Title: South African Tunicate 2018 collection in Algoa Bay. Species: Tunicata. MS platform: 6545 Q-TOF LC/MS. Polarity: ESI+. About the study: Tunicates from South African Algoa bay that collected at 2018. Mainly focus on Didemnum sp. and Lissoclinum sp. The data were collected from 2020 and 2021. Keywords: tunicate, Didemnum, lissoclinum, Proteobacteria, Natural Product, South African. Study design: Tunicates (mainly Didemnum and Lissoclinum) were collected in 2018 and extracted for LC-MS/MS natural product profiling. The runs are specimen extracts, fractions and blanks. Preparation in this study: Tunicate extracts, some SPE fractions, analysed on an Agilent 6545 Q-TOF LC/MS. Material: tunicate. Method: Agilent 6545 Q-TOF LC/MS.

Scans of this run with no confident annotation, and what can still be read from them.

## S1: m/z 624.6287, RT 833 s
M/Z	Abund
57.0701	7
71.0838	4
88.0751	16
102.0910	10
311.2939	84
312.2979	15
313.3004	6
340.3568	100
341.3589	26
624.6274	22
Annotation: Likely 2-[2-hydroxyethyl(octadecyl)amino]ethyl octadecanoate, CCCCCCCCCCCCCCCCCCN(CCO)CCOC(=O)CCCCCCCCCCCCCCCCC or a close isomer (C40H81NO3, [M+H]+). Class: Fatty Acyls.
Possible structures for C40H81NO3 [M+H]+ (probability): 2-[2-hydroxyethyl(octadecyl)amino]ethyl octadecanoate, CCCCCCCCCCCCCCCCCCN(CCO)CCOC(=O)CCCCCCCCCCCCCCCCC: 70% | not listed: 30%
Annotated peaks: 57.0701: C4H9+ | 88.0751: C4H10NO+ | 102.0910: C5H12NO+ | 311.2939: C20H39O2+ | 340.3568: C22H46NO+ | 624.6274: precursor

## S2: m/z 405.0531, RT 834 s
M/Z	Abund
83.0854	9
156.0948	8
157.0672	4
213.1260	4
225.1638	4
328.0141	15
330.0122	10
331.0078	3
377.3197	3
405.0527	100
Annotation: Best ion formula, uncertain: C24H18ClS2+. A better scan would help confirm this.

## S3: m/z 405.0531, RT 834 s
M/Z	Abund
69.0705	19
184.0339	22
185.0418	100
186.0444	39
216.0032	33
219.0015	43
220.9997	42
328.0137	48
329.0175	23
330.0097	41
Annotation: C24H18ClS2+; most likely C24H18ClS2 as [M]+. No structure assigned.

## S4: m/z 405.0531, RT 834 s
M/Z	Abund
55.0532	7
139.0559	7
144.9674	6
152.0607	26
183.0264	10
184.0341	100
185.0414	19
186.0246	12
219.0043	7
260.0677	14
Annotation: Best ion formula, uncertain: C24H18ClS2+.
Annotated peaks: 183.0264: C12H7S+ | 184.0341: C12H8S+• | 185.0414: C12H9S+

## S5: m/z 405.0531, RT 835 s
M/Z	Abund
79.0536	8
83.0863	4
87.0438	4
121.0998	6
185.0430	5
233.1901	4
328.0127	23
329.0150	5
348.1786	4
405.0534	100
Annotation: Best ion formula, uncertain: C24H18ClS2+. A better scan would help confirm this.

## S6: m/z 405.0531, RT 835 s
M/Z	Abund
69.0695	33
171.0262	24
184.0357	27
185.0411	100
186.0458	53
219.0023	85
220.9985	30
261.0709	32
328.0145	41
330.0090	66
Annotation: C24H18ClS2+; most likely C24H18ClS2 as [M]+. No structure assigned.
Possible structures for C24H18ClS2 [M]+ (probability): (4-chlorophenyl)-phenyl-(4-phenylsulfanylphenyl)sulfanium, Clc1ccc([S+](c2ccccc2)c2ccc(Sc3ccccc3)cc2)cc1: 7% | Clc1cc([S+](c2ccccc2)c2ccccc2)ccc1Sc1ccccc1 (in silico): 3% | not listed: 90%
Annotated peaks: 69.0695: C5H9+ | 171.0262: C11H7S+ | 185.0411: C12H9S+ | 219.0023: C12H8ClS+ | 328.0145: C18H13ClS2+•

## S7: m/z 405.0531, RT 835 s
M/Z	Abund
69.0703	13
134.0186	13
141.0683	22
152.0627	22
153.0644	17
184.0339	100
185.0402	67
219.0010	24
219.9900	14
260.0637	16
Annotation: Best ion formula, uncertain: C24H18ClS2+.
Annotated peaks: 69.0703: C5H9+ | 134.0186: C8H6S+• | 152.0627: C12H8+• | 184.0339: C12H8S+•

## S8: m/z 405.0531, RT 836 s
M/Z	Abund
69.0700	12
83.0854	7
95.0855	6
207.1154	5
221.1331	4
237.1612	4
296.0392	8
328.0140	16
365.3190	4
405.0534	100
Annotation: Best ion formula, uncertain: C24H18ClS2+. A better scan would help confirm this.

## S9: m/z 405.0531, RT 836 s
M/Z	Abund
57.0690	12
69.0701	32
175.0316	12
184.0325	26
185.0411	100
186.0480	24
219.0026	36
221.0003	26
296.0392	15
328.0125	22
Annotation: C24H18ClS2+; most likely C24H18ClS2 as [M]+. No structure assigned.
Possible structures for C24H18ClS2 [M]+ (probability): (4-chlorophenyl)-phenyl-(4-phenylsulfanylphenyl)sulfanium, Clc1ccc([S+](c2ccccc2)c2ccc(Sc3ccccc3)cc2)cc1: 7% | Clc1cc([S+](c2ccccc2)c2ccccc2)ccc1Sc1ccccc1 (in silico): 3% | not listed: 90%
Annotated peaks: 57.0690: C4H9+ | 69.0701: C5H9+ | 175.0316: C11H8Cl+ | 185.0411: C12H9S+ | 219.0026: C12H8ClS+ | 328.0125: C18H13ClS2+•

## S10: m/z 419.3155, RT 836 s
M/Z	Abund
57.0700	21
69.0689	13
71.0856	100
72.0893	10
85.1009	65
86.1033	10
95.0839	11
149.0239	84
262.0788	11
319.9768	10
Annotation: C26H43O4+; most likely C26H42O4 as [M+H]+. No structure assigned. Class: Benzene and substituted derivatives. A better scan would help confirm this.
Possible structures for C26H42O4 [M+H]+ (probability): Diisononyl phthalate, CC(C)CCCCCCOC(=O)c1ccccc1C(=O)OCCCCCCC(C)C: 27% | Octyl decyl phthalate, CCCCCCCCCCOC(=O)c1ccccc1C(=O)OCCCCCCCC: 7% | Bis(3,5,5-trimethylhexyl) phthalate, CC(CCOC(=O)c1ccccc1C(=O)OCCC(C)CC(C)(C)C)CC(C)(C)C: 5% | Dinonyl phthalate, CCCCCCCCCOC(=O)c1ccccc1C(=O)OCCCCCCCCC: 5% | bis(2-propylhexyl) benzene-1,2-dicarboxylate, CCCCC(CCC)COC(=O)c1ccccc1C(=O)OCC(CCC)CCCC: 4% | not listed: 52%
Annotated peaks: 57.0700: C4H9+ | 69.0689: C5H9+ | 71.0856: C5H11+ | 85.1009: C6H13+ | 149.0239: C8H5O3+

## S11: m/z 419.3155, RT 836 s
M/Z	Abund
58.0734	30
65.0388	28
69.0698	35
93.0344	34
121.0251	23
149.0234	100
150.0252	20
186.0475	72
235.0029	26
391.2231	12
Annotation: C26H43O4+; most likely C26H42O4 as [M+H]+. No structure assigned. A better scan would help confirm this.
Possible structures for C26H42O4 [M+H]+ (probability): Maxacalcitol, C=C1C(=CC=C2CCCC3(C)C2CCC3C(C)OCCC(C)(C)O)CC(O)CC1O: 13% | Bis(3,5,5-trimethylhexyl) phthalate, CC(CCOC(=O)c1ccccc1C(=O)OCCC(C)CC(C)(C)C)CC(C)(C)C: 4% | Diisononyl phthalate, CC(C)CCCCCCOC(=O)c1ccccc1C(=O)OCCCCCCC(C)C: 4% | Octyl decyl phthalate, CCCCCCCCCCOC(=O)c1ccccc1C(=O)OCCCCCCCC: 4% | bis(2-ethylheptyl) benzene-1,2-dicarboxylate, CCCCCC(CC)COC(=O)c1ccccc1C(=O)OCC(CC)CCCCC: 3% | not listed: 72%
Annotated peaks: 65.0388: C5H5+ | 69.0698: C5H9+ | 93.0344: C6H5O+ | 149.0234: C8H5O3+

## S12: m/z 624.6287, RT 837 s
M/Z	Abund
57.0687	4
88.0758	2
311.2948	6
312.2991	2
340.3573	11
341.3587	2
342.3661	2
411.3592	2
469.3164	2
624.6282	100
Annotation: The ion is C40H82NO3+. A better scan would help confirm this.

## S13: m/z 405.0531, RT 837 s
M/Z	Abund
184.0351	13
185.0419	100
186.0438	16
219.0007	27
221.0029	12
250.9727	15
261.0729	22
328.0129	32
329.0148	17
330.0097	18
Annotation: C24H18ClS2+; most likely C24H18ClS2 as [M]+. No structure assigned.
Possible structures for C24H18ClS2 [M]+ (probability): (4-chlorophenyl)-phenyl-(4-phenylsulfanylphenyl)sulfanium, Clc1ccc([S+](c2ccccc2)c2ccc(Sc3ccccc3)cc2)cc1: 7% | Clc1cc([S+](c2ccccc2)c2ccccc2)ccc1Sc1ccccc1 (in silico): 3% | not listed: 90%
Annotated peaks: 185.0419: C12H9S+ | 261.0729: C18H13S+ | 328.0129: C18H13ClS2+•

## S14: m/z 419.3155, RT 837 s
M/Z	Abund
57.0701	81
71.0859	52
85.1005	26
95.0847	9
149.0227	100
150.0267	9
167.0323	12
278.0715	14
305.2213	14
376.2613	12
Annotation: Ranked ion formulas (unconfirmed): C26H43O4+, score 0.77. If right, neutral C26H42O4, [M+H]+. Under C26H43O4+: assigned ions: 149.0227 C8H5O3+, 95.0847 C7H11+, 85.1005 C6H13+, 71.0859 C5H11+, 57.0701 C4H9+. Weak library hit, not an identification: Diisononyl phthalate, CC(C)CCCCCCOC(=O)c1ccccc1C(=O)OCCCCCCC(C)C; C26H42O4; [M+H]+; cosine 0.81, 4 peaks.

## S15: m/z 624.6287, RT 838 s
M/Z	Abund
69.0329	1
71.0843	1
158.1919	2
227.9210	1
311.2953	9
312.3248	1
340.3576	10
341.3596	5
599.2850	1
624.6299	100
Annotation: Tentatively 2-[2-hydroxyethyl(octadecyl)amino]ethyl octadecanoate, CCCCCCCCCCCCCCCCCCN(CCO)CCOC(=O)CCCCCCCCCCCCCCCCC or a related isomer (C40H81NO3, [M+H]+).
Possible structures for C40H81NO3 [M+H]+ (probability): 2-[2-hydroxyethyl(octadecyl)amino]ethyl octadecanoate, CCCCCCCCCCCCCCCCCCN(CCO)CCOC(=O)CCCCCCCCCCCCCCCCC: 67% | not listed: 33%
Annotated peaks: 69.0329: C4H5O+ | 311.2953: C20H39O2+ | 312.3248: C20H42NO+ | 340.3576: C22H46NO+ | 624.6299: precursor

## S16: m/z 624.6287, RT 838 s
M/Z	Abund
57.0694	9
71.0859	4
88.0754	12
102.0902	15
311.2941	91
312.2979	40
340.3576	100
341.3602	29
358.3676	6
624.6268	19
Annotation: Likely 2-[2-hydroxyethyl(octadecyl)amino]ethyl octadecanoate, CCCCCCCCCCCCCCCCCCN(CCO)CCOC(=O)CCCCCCCCCCCCCCCCC or a close isomer (C40H81NO3, [M+H]+). Class: Fatty Acyls.
Possible structures for C40H81NO3 [M+H]+ (probability): 2-[2-hydroxyethyl(octadecyl)amino]ethyl octadecanoate, CCCCCCCCCCCCCCCCCCN(CCO)CCOC(=O)CCCCCCCCCCCCCCCCC: 70% | not listed: 30%
Annotated peaks: 57.0694: C4H9+ | 71.0859: C5H11+ | 88.0754: C4H10NO+ | 311.2941: C20H39O2+ | 340.3576: C22H46NO+ | 358.3676: C22H48NO2+ | 624.6268: precursor

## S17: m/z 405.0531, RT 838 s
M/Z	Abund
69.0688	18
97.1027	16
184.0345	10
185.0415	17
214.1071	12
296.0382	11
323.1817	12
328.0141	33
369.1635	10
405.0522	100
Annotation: Best ion formula, uncertain: C24H18ClS2+. A better scan would help confirm this.

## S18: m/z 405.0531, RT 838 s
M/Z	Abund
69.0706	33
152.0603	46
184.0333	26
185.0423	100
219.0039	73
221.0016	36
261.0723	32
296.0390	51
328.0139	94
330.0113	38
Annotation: By mass alone: 69.0706 C5H9+.

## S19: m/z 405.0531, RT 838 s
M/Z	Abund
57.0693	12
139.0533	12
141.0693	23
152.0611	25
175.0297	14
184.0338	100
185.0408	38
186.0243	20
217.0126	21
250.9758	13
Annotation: Best ion formula, uncertain: C24H18ClS2+.
Annotated peaks: 57.0693: C4H9+ | 139.0533: C11H7+ | 141.0693: C11H9+ | 152.0611: C12H8+• | 184.0338: C12H8S+• | 185.0408: C12H9S+ | 250.9758: C12H8ClS2+

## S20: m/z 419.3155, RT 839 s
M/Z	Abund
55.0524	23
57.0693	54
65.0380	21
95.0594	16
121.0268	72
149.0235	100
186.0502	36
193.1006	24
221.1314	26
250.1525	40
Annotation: C26H43O4+; most likely C26H42O4 as [M+H]+. No structure assigned. Class: Benzene and substituted derivatives.
Possible structures for C26H42O4 [M+H]+ (probability): Diisononyl phthalate, CC(C)CCCCCCOC(=O)c1ccccc1C(=O)OCCCCCCC(C)C: 11% | Octyl decyl phthalate, CCCCCCCCCCOC(=O)c1ccccc1C(=O)OCCCCCCCC: 6% | Dinonyl phthalate, CCCCCCCCCOC(=O)c1ccccc1C(=O)OCCCCCCCCC: 4% | Bis(3,5,5-trimethylhexyl) phthalate, CC(CCOC(=O)c1ccccc1C(=O)OCCC(C)CC(C)(C)C)CC(C)(C)C: 3% | not listed: 76%
Annotated peaks: 57.0693: C4H9+ | 65.0380: C5H5+ | 149.0235: C8H5O3+ | 193.1006: C15H13+ | 221.1314: C17H17+

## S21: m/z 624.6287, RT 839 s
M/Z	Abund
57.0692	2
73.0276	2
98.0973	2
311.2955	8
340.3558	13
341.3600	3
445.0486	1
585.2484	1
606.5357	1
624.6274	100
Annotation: C40H82NO3+; most likely C40H81NO3 as [M+H]+. No structure assigned. Class: Fatty Acyls.
Possible structures for C40H81NO3 [M+H]+ (probability): 2-[2-hydroxyethyl(octadecyl)amino]ethyl octadecanoate, CCCCCCCCCCCCCCCCCCN(CCO)CCOC(=O)CCCCCCCCCCCCCCCCC: 21% | not listed: 79%
Annotated peaks: 57.0692: C4H9+ | 73.0276: C3H5O2+ | 98.0973: C6H12N+ | 311.2955: C20H39O2+ | 340.3558: C22H46NO+ | 624.6274: precursor

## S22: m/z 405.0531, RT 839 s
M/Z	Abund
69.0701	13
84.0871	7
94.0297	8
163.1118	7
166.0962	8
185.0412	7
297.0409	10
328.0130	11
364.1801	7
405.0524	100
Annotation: Best ion formula, uncertain: C24H18ClS2+. A better scan would help confirm this.

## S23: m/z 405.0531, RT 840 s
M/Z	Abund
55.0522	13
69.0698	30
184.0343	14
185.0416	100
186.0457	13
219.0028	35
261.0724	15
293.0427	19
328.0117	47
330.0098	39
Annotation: Best ion formula, uncertain: C24H18ClS2+.
Possible structures for C24H18ClS2 [M]+ (probability): [2-(2-chlorophenyl)sulfanylphenyl]-diphenylsulfanium, Clc1ccccc1Sc1ccccc1[S+](c1ccccc1)c1ccccc1: 37% | not listed: 63%
Annotated peaks: 69.0698: C5H9+ | 184.0343: C12H8S+• | 185.0416: C12H9S+ | 219.0028: C12H8ClS+ | 261.0724: C18H13S+

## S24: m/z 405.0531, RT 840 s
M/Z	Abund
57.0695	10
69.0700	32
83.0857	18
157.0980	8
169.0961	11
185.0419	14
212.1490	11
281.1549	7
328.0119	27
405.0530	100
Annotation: Best ion formula, uncertain: C24H18ClS2+. A better scan would help confirm this.
Annotated peaks: 57.0695: C4H9+ | 69.0700: C5H9+ | 185.0419: C12H9S+ | 405.0530: precursor

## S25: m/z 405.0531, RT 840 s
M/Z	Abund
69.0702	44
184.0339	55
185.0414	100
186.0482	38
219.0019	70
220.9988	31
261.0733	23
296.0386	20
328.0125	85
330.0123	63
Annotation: C24H18ClS2+; most likely C24H18ClS2 as [M]+. No structure assigned.
Possible structures for C24H18ClS2 [M]+ (probability): (4-chlorophenyl)-phenyl-(4-phenylsulfanylphenyl)sulfanium, Clc1ccc([S+](c2ccccc2)c2ccc(Sc3ccccc3)cc2)cc1: 7% | Clc1cc([S+](c2ccccc2)c2ccccc2)ccc1Sc1ccccc1 (in silico): 3% | not listed: 90%
Annotated peaks: 69.0702: C5H9+ | 184.0339: C12H8S+• | 185.0414: C12H9S+ | 219.0019: C12H8ClS+ | 261.0733: C18H13S+ | 328.0125: C18H13ClS2+•

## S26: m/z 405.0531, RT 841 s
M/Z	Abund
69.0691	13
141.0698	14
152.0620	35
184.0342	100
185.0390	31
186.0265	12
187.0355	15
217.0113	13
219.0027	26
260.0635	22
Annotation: Best ion formula, uncertain: C24H18ClS2+.
Annotated peaks: 69.0691: C5H9+ | 141.0698: C11H9+ | 152.0620: C12H8+• | 184.0342: C12H8S+• | 219.0027: C12H8ClS+

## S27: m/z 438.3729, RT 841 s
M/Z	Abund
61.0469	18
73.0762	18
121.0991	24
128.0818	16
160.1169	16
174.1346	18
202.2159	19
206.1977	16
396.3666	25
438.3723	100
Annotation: Best ion formula, uncertain: C30H48NO+. A better scan would help confirm this. Much of the strong signal is not assigned to this ion.

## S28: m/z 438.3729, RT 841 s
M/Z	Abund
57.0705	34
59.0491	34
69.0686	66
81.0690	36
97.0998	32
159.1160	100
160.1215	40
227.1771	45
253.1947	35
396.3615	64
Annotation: Best ion formula, uncertain: C30H48NO+. A better scan would help confirm this.

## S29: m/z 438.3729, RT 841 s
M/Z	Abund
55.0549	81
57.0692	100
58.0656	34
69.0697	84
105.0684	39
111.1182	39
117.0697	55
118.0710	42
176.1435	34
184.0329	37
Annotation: Best ion formula, uncertain: C30H48NO+. A better scan would help confirm this.
Annotated peaks: 55.0549: C4H7+ | 57.0692: C4H9+ | 58.0656: C3H8N+ | 69.0697: C5H9+ | 117.0697: C9H9+ | 176.1435: C12H18N+

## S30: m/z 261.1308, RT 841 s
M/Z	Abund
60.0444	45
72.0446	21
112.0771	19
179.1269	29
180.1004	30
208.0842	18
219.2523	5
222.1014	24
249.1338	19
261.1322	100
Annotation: By mass alone: 72.0446 C3H6NO+, 60.0444 C2H6NO+.
